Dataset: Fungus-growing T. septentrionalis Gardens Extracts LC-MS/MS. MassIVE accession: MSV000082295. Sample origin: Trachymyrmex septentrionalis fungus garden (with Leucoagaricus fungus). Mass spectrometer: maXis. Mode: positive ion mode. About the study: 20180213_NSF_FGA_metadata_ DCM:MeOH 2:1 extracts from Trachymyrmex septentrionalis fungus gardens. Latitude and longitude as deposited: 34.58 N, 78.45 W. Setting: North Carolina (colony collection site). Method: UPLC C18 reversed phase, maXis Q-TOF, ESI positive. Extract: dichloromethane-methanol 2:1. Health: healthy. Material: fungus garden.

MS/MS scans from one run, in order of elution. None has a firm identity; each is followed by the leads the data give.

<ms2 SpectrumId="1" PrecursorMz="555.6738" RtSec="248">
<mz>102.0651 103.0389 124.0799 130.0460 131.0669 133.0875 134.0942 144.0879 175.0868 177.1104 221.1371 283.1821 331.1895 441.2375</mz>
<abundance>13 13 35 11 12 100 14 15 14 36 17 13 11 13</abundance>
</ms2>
By mass alone: 103.0389 C4H7O3+, 102.0651 C3H8N3O+.

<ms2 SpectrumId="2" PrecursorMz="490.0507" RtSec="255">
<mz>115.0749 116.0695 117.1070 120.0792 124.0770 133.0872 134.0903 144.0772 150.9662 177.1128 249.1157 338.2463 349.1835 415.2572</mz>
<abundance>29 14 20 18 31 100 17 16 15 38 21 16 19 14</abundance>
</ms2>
By mass alone: 124.0770 C7H10NO+, 116.0695 C5H10NO2+.

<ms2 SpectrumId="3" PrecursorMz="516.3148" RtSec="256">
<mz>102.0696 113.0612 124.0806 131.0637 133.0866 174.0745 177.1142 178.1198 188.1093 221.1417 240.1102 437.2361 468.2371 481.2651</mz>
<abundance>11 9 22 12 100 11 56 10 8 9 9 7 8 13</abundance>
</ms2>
Ion formula probably C26H46NO9+. Estimated probability 0.58.
